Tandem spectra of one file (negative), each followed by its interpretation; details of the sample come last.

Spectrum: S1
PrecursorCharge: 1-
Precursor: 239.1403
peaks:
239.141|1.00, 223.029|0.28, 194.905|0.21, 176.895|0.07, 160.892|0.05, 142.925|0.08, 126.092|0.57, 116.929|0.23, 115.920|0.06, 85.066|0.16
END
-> Best ion formula, uncertain: C12H19N2O3-. tR 1268 s. Energy setting: 40.

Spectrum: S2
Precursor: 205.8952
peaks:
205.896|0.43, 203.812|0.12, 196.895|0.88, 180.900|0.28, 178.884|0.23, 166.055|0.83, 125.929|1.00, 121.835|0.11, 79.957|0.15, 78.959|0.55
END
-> Reads as inorganic or metal-containing ion. Confidence 0.80. tR 1269 s. Energy setting: 40.

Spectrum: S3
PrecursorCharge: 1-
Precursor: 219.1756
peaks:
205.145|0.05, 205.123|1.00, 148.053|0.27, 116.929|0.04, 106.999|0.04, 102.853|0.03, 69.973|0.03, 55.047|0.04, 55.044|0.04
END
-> Best ion formula, uncertain: C15H23O-. Some main peaks are unassigned, so the spectrum may be mixed. tR 1269 s. Energy setting: 40.

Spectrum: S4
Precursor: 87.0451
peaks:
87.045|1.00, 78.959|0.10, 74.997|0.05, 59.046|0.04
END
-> Best ion formula, uncertain: C4H7O2-. tR 1270 s. Energy setting: 40.

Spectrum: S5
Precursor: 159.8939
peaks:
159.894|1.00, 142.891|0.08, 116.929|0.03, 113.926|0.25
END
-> Reads as inorganic or metal-containing ion. Confidence 0.80. tR 1270 s. Energy setting: 40.

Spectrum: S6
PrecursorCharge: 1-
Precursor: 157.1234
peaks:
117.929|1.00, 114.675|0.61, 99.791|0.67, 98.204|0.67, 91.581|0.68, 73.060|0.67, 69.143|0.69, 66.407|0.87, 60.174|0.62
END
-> Composition C9H17O2-; not identified further. This scan alone may not settle the call. Some main peaks are unassigned, so the spectrum may be mixed. tR 1271 s. Energy setting: 40.

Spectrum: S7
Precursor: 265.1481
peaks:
265.147|0.97 C12H25O4S- (precursor), 258.083|0.03, 164.896|0.04, 96.960|1.00 HO4S-, 78.959|0.19, 57.940|0.03
END
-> Likely formula C12H26O4S ([M-H]-, ion C12H25O4S-). Class: Organic sulfuric acids and derivatives. Confidence 0.88. tR 1272 s. Energy setting: 40.
Candidates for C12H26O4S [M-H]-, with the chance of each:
Dodecyl sulfate, CCCCCCCCCCCCOS(=O)(=O)O (0.30)
other (0.70)

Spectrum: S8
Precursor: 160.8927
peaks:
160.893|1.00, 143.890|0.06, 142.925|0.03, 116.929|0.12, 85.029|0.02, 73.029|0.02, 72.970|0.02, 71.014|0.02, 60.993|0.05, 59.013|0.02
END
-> Reads as inorganic or metal-containing ion. This scan alone may not settle the call. Confidence 0.78. tR 1273 s. Energy setting: 40.

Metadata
Acquired on: Thermo Q Exactive HF-X Orbitrap
Sample: run type: pooled QC; method: negative ion data-dependent MS/MS; chromatography: HILIC; SeQuant ZIC- pHILIC (150 x 2.1mm,5um); material: Blood (serum)
Title: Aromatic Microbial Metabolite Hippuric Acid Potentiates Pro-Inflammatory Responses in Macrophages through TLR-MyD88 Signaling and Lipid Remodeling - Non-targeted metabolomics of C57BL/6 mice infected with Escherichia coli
